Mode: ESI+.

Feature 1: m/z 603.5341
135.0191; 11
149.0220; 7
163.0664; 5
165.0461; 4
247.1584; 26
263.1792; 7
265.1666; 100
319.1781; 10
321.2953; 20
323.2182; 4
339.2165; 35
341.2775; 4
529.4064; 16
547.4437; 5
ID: Ion formula probably C39H71O4+. A better scan would help confirm this. Some main peaks are unassigned, so the spectrum may be mixed. Eluted at 28.1 min.

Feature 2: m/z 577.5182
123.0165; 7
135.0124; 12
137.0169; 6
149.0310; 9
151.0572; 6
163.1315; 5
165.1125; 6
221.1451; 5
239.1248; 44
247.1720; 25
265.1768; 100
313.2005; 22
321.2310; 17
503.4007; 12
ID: The ion is C37H69O4+. A better scan would help confirm this. Some main peaks are unassigned, so the spectrum may be mixed. Eluted at 28.1 min.

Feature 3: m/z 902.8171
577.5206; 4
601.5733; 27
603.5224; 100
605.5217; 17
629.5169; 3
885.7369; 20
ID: The ion is C57H108NO6+. A better scan would help confirm this. Eluted at 28.1 min.
Peak formulas, by exact mass: 603.5224 = C38H69NO4+•

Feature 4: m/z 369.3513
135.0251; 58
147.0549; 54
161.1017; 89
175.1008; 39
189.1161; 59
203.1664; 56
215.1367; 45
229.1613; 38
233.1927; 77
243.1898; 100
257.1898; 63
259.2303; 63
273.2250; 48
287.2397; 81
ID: The ion is C27H45+. A better scan would help confirm this. Some main peaks are unassigned, so the spectrum may be mixed. Eluted at 28.1 min.

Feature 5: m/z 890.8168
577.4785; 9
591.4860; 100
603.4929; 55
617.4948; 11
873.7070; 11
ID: Ion formula probably C56H108NO6+. Eluted at 28.1 min.
Peak formulas, by exact mass: 591.4860 = C36H65NO5+•

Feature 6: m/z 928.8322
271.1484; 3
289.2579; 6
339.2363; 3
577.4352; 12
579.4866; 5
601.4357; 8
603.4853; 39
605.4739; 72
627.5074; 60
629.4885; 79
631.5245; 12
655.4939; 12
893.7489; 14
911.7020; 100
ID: The ion is C59H110NO6+. Some main peaks are unassigned, so the spectrum may be mixed. Eluted at 28.2 min.

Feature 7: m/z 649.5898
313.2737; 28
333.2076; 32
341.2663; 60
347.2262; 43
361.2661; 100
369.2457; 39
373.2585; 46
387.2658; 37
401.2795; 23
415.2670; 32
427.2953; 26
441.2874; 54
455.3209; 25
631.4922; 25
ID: Ion formula probably C45H77O2+. A better scan would help confirm this. Some main peaks are unassigned, so the spectrum may be mixed. Eluted at 28.3 min.

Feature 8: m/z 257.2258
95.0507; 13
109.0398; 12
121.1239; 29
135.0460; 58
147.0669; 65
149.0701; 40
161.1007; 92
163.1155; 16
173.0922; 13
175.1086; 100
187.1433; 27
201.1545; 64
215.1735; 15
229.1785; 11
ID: The ion is C19H29+. A better scan would help confirm this. Some main peaks are unassigned, so the spectrum may be mixed. Eluted at 28.3 min.

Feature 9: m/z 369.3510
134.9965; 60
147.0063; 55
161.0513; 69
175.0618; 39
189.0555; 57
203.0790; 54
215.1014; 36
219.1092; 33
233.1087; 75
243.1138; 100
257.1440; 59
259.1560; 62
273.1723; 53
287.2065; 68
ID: The ion is C27H45+. A better scan would help confirm this. Some main peaks are unassigned, so the spectrum may be mixed. Eluted at 28.3 min.

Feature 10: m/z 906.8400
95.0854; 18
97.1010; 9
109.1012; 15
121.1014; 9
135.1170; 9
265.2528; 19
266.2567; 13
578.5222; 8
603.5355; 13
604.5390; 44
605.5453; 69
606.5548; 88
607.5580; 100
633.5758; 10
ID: Ion formula probably C57H110NO6+. What was isolated is the M+2 isotope of that ion. Eluted at 28.4 min.

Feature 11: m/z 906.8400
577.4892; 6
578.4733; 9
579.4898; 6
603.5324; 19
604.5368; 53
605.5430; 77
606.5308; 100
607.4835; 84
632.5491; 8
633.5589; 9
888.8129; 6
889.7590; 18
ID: The ion is C57H110NO6+. What was isolated is the M+2 isotope of that ion. Eluted at 28.4 min.

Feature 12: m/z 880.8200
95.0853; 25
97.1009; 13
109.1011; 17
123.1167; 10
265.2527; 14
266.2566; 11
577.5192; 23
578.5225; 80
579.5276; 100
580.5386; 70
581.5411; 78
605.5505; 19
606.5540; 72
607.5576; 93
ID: Ion formula probably C55H108NO6+. What was isolated is the M+2 isotope of that ion. Eluted at 28.4 min.

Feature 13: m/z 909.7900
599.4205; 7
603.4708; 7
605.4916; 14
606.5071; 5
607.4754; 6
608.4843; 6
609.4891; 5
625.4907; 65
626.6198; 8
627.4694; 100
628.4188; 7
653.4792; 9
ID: The ion is C57H106NaO6+. A better scan would help confirm this. Some main peaks are unassigned, so the spectrum may be mixed. Eluted at 28.4 min.

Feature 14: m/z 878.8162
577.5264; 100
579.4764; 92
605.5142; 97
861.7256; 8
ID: Ion formula probably C55H108NO6+. Some main peaks are unassigned, so the spectrum may be mixed. Eluted at 28.5 min.

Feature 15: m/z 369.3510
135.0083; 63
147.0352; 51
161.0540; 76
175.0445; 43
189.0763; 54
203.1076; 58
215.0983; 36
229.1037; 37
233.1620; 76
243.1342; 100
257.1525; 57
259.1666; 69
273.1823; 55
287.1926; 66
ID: The ion is C27H45+. A better scan would help confirm this. Some main peaks are unassigned, so the spectrum may be mixed. Eluted at 28.5 min.

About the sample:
Organism: Homo sapiens
MS platform: LTQ Velos ETD
Clinical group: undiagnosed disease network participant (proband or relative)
Method: LC-MS/MS lipidomics positive mode
Material: blood plasma
Data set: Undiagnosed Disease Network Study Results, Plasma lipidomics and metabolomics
